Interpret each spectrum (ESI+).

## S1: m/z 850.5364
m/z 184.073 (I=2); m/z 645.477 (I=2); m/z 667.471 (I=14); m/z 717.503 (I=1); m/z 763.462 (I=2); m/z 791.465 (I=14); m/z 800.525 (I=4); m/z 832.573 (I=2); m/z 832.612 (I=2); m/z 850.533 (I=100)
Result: C48H78NNaO8P+; most likely C48H78NO8P as [M+Na]+. No structure assigned. Likely class: Glycerophospholipids. Confidence 0.82. RT 329 s.
Peaks:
  850.533 C48H78NNaO8P+ (precursor)
  800.525 C46H75NO8P+ (C2H3Na lost)
  791.465 C45H69NaO8P+ (C3H9N lost)

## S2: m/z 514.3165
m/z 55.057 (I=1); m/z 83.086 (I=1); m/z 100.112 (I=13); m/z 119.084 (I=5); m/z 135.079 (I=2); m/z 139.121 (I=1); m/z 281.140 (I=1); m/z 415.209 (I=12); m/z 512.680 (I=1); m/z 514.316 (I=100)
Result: By mass alone: 100.112 C6H14N+, 83.086 C6H11+. RT 33 s.

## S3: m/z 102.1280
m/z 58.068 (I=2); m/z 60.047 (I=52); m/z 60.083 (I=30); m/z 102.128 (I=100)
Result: Tentative composition C6H16N+. RT 150 s.

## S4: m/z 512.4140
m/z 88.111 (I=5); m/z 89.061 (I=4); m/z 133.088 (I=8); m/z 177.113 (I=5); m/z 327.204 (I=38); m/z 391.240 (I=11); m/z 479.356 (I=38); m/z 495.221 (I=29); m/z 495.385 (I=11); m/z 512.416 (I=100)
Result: Tentative composition C26H58NO8+. A better scan would help confirm this. RT 73 s.

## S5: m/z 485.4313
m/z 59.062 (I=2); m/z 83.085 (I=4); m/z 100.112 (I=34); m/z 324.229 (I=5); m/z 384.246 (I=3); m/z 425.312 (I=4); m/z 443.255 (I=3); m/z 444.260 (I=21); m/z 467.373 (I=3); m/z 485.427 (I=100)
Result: By mass alone: 100.112 C6H14N+, 83.085 C6H11+. RT 200 s.

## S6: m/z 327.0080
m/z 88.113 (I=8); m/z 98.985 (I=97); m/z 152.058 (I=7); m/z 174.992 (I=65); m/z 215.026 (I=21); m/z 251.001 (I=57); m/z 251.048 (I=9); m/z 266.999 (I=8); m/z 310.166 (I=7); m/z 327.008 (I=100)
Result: C9H19Cl3O4P+; most likely C9H18Cl3O4P as [M+H]+. No structure assigned. RT 1098 s.

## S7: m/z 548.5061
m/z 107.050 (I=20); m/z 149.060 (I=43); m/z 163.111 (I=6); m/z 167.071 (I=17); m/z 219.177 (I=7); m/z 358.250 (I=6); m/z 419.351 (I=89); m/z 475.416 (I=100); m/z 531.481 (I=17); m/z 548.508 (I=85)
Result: Neutral losses: NH3 to 531.481. Tentative formulas, best first: C35H66NO3+ (score 0.44, explains 55%). RT 483 s.

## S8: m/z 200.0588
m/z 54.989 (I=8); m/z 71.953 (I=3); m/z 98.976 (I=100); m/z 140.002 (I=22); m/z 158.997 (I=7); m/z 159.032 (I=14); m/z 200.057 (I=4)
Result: Likely calcium adduct ion: CaC7H14NO3+. Confidence 0.58. RT 1092 s.

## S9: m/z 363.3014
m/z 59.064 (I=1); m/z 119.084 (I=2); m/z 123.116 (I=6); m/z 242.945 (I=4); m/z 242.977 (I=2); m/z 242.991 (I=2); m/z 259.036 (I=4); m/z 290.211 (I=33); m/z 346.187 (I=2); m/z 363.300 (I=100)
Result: C22H39N2O2+; most likely C22H38N2O2 as [M+H]+. No structure assigned. A better scan would help confirm this. Confidence 0.90. RT 68 s.
Peaks:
  363.300 C22H39N2O2+ (precursor)
  290.211 C18H28NO2+ (C4H11N lost)

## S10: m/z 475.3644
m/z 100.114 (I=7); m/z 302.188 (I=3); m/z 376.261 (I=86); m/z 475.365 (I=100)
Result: Tentative formulas, best first: C27H47N4O3+ (score 0.18, explains 59%). RT 37 s.

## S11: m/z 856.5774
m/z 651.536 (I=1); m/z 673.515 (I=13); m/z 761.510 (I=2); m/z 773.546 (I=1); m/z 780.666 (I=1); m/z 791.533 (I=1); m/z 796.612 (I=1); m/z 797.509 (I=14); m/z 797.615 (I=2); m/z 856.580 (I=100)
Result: C48H84NNaO8P+; most likely C48H84NO8P as [M+Na]+. No structure assigned. Likely class: Glycerophospholipids. Confidence 0.85. RT 484 s.
Peaks:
  856.580 C48H84NNaO8P+ (precursor)
  797.509 C45H75NaO8P+ (C3H9N lost)
  651.536 C43H71O4+

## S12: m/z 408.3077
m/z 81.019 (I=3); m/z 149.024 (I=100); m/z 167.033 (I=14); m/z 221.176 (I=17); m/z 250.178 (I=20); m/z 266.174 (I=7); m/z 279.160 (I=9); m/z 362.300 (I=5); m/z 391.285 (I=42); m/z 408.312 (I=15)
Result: C24H42NO4+; most likely C24H38O4 as [M+NH4]+. No structure assigned. Likely class: Benzene and substituted derivatives. Confidence 0.87. RT 198 s.
Peaks:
  408.312 C24H42NO4+ (precursor)
  391.285 C24H39O4+ (NH3 lost)
  279.160 C16H23O4+
  266.174 C15H24NO3+
  221.176 C14H23NO+•
  167.033 C8H7O4+
  149.024 C8H5O3+
Structure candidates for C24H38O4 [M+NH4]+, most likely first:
  Bis(2-ethylhexyl) terephthalate, CCCCC(CC)COC(=O)c1ccc(C(=O)OCC(CC)CCCC)cc1 0.30
  bis(2-ethylhexyl) benzene-1,3-dicarboxylate, CCCCC(CC)COC(=O)c1cccc(C(=O)OCC(CC)CCCC)c1 0.09
  dioctyl benzene-1,4-dicarboxylate, CCCCCCCCOC(=O)c1ccc(C(=O)OCCCCCCCC)cc1 0.06
  bis(6-methylheptyl) benzene-1,3-dicarboxylate, CC(C)CCCCCOC(=O)c1cccc(C(=O)OCCCCCC(C)C)c1 0.04
  dioctyl benzene-1,3-dicarboxylate, CCCCCCCCOC(=O)c1cccc(C(=O)OCCCCCCCC)c1 0.04
  other 0.47

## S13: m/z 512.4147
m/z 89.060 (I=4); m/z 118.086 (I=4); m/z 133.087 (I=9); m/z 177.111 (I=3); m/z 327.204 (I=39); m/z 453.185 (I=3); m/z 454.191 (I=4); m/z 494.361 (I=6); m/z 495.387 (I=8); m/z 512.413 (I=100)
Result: Tentative composition C26H58NO8+. A better scan would help confirm this. RT 138 s.

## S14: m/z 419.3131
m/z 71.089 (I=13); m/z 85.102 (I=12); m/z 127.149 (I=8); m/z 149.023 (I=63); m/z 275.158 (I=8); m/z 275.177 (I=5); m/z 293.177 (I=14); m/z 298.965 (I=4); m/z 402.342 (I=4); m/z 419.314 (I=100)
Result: Tentative composition C26H43O4+. A better scan would help confirm this. Confidence 0.82. RT 269 s.
Peaks:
  419.314 C26H43O4+ (precursor)
  149.023 C8H5O3+
  127.149 C9H19+
  85.102 C6H13+

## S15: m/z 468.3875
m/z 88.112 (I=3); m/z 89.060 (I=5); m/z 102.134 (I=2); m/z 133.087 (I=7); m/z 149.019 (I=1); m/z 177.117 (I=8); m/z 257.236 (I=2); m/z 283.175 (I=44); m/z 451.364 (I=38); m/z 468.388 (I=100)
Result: C24H54NO7+; most likely C24H50O7 as [M+NH4]+. No structure assigned. Likely class: Organooxygen compounds. A better scan would help confirm this. Confidence 0.89. RT 91 s.
Peaks:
  468.388 C24H54NO7+ (precursor)
  451.364 C24H51O7+ (NH3 lost)
  283.175 C12H27O7+
Structure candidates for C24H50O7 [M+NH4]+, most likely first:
  Hexaethylene glycol monododecyl ether, CCCCCCCCCCCCOCCOCCOCCOCCOCCOCCO 0.36
  CCCCCCCCCCC(C)OCCOCCOCCOCCOCCOCCO (in silico) 0.03
  CCCCCCCC(CCCC)OCCOCCOCCOCCOCCOCCO 0.03
  other 0.58

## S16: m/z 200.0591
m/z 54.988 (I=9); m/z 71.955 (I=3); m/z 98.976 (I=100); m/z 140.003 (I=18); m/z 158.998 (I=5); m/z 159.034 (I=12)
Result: Likely calcium adduct ion: CaC7H14NO3+. Confidence 0.58. RT 77 s.

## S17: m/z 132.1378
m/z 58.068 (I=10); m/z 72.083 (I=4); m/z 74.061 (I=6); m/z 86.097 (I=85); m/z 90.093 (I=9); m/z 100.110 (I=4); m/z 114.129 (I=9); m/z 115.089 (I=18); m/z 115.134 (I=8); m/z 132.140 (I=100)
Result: Neutral losses: C2H6O to 86.097. By mass alone: 86.097 C5H12N+. Commonly read as 86.097 (leucine or isoleucine immonium), though other structures fit. Tentative formulas, best first: C7H18NO+ (score 0.26, explains 25%). RT 72 s.

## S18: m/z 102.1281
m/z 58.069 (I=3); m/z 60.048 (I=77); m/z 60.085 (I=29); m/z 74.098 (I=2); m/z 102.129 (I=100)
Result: Tentative composition C6H16N+. RT 436 s.

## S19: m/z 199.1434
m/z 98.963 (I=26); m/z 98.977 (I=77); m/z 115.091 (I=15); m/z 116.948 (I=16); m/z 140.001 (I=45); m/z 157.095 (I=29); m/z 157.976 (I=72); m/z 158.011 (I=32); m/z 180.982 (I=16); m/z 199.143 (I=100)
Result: Tentative composition C10H19N2O2+. The call may need more than this one scan. Much of the strong signal is not assigned to this ion. RT 1097 s.

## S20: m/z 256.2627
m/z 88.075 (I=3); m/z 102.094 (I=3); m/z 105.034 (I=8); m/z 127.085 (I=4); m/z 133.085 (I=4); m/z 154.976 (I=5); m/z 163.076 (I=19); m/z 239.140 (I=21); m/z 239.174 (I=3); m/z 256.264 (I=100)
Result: Tentative composition C16H34NO+. RT 163 s.

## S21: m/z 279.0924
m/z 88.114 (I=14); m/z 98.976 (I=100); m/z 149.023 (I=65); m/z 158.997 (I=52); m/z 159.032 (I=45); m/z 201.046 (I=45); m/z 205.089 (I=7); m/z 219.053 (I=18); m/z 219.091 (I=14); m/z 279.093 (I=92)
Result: Composition C18H16OP+; not identified further. Much of the strong signal is not assigned to this ion. RT 508 s.

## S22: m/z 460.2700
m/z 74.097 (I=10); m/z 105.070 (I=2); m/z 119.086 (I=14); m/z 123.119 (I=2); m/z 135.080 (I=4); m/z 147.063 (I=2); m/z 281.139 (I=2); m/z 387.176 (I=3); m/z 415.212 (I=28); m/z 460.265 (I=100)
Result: Neutral losses: C2H7N to 415.212. By mass alone: 119.086 C9H11+, 105.070 C8H9+, 74.097 C4H12N+. RT 30 s.

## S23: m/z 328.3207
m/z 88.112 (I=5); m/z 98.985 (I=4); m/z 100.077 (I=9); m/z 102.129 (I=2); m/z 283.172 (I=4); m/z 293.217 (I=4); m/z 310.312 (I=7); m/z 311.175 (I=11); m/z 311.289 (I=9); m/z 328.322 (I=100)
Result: Composition C20H42NO2+; not identified further. RT 155 s.

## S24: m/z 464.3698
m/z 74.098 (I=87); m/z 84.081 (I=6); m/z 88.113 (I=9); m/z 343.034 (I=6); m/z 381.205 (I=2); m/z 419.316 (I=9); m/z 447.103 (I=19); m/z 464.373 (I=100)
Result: By mass alone: 88.113 C5H14N+, 84.081 C5H10N+. RT 485 s.

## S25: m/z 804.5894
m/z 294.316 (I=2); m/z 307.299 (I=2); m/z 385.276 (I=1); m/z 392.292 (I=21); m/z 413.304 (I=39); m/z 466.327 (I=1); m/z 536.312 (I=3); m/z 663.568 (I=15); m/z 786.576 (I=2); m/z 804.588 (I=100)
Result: A weak lead: PE O-42:7, C47H82NO7P, [M+H]+. Confidence 0.63. RT 453 s.
Peaks:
  804.588 C47H83NO7P+ (precursor)
  786.576 C47H81NO6P+ (H2O lost)
  536.312 C29H47NO6P+
  392.292 C20H43NO4P+
  307.299 C21H39O+

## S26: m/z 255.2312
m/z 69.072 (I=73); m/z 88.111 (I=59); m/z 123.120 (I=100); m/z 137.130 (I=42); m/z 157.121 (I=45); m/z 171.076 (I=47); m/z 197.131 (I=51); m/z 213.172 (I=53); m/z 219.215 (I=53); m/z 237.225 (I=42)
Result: Tentative composition C16H31O2+. RT 142 s.

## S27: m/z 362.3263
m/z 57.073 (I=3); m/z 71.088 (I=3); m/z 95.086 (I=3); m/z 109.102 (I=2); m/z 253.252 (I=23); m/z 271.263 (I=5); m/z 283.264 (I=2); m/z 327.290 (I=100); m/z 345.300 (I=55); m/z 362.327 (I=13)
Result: Probably MG 17:0, C20H40O4, as [M+NH4]+. Confidence 0.83. RT 184 s.
Peaks:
  362.327 C20H44NO4+ (precursor)
  345.300 C20H41O4+ (NH3 lost)
  327.290 C20H39O3+ (H2O + NH3 lost)
  271.263 C17H35O2+ (C3H9NO2 lost)
  253.252 C17H33O+

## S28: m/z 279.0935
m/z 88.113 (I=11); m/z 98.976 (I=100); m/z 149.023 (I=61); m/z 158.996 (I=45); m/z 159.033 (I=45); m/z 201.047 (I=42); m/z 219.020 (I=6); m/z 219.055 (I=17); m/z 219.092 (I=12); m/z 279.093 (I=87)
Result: Composition C18H16OP+; not identified further. Much of the strong signal is not assigned to this ion. RT 152 s.

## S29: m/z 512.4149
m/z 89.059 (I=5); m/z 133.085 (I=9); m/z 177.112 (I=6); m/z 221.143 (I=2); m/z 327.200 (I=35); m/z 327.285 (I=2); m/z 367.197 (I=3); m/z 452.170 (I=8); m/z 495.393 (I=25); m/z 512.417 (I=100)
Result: Tentative composition C26H58NO8+. The call may need more than this one scan. Confidence 0.70. RT 91 s.
Peaks:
  512.417 C26H58NO8+ (precursor)
  327.200 C14H31O8+
  177.112 C8H17O4+
  133.085 C6H13O3+
  89.059 C4H9O2+
Structure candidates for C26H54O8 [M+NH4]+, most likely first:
  Dodecylheptaglycol, CCCCCCCCCCCCOCCOCCOCCOCCOCCOCCOCCO 0.39
  other 0.61

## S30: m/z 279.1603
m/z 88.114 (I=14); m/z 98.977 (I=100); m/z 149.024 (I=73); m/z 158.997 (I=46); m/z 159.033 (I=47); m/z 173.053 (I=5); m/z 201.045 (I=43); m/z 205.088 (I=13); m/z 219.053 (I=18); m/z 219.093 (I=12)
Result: Likely calcium adduct ion: CaC10H27N2O4+. Confidence 0.73. RT 480 s.

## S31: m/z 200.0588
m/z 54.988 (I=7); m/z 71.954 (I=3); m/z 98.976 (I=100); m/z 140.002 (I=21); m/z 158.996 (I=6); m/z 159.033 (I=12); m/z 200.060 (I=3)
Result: Likely calcium adduct ion: CaC7H14NO3+. Confidence 0.58. RT 1082 s.

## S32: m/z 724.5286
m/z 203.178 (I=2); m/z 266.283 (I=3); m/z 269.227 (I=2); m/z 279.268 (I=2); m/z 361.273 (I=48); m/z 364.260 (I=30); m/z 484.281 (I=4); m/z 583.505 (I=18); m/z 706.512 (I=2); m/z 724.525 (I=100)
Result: A weak lead: PE O-36:5, C41H74NO7P, [M+H]+. Confidence 0.59. RT 391 s.
Peaks:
  724.525 C41H75NO7P+ (precursor)
  583.505 C39H67O3+
  484.281 C25H43NO6P+
  364.260 C18H39NO4P+
  361.273 C23H37O3+
  279.268 C19H35O+
  266.283 C18H36N+

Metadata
Organism: Mus musculus
Health: diabetic
Enos background: +/+
Genotype: db/db
Material: retina
Study: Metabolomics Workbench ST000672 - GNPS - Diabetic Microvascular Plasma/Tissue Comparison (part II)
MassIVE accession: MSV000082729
